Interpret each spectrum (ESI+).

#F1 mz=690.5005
strong (>30%): 75.0444 [C3H7O2+] 99.0806 [C6H11O+] 113.0599 [C6H9O2+] 115.0755 [C6H11O2+] 117.0912 [C6H13O2+] 133.0861 173.1174 [C9H17O3+] 191.1280 [C9H19O4+]
medium (5-30%): 97.0650 [C6H9O+] 249.1701 [C12H25O5+]
Interpretation: C33H72NO13+; most likely C33H68O13 as [M+NH4]+. No structure assigned. Estimated probability 0.84. RT 486 s.

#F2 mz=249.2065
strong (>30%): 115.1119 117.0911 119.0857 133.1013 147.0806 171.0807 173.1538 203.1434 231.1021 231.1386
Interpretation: C13H29O4+; most likely C13H28O4 as [M+H]+. No structure assigned. Much of the strong signal is not assigned to this ion. RT 487 s.

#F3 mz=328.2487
strong (>30%): 176.1284 [C8H18NO3+ (loss of C10H16O)] 328.2493 [precursor]
medium (5-30%): 99.0442 [C5H7O2+] 153.1276 [C10H17O+ (loss of C8H17NO3)] 158.1178 [C8H16NO2+ (loss of C10H18O2)]
weak (<5%): 83.0857 [C6H11+] 85.0286 [C4H5O2+] 107.0857 117.0547 [C5H9O3+] 269.1754 [C15H25O4+ (loss of C3H9N)]
Interpretation: C18H34NO4+; most likely C18H34NO4 as [M]+. No structure assigned. Estimated probability 0.77. RT 490 s.

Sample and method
Source given for the study: environmental samples
MS platform: Q Exactive
Material: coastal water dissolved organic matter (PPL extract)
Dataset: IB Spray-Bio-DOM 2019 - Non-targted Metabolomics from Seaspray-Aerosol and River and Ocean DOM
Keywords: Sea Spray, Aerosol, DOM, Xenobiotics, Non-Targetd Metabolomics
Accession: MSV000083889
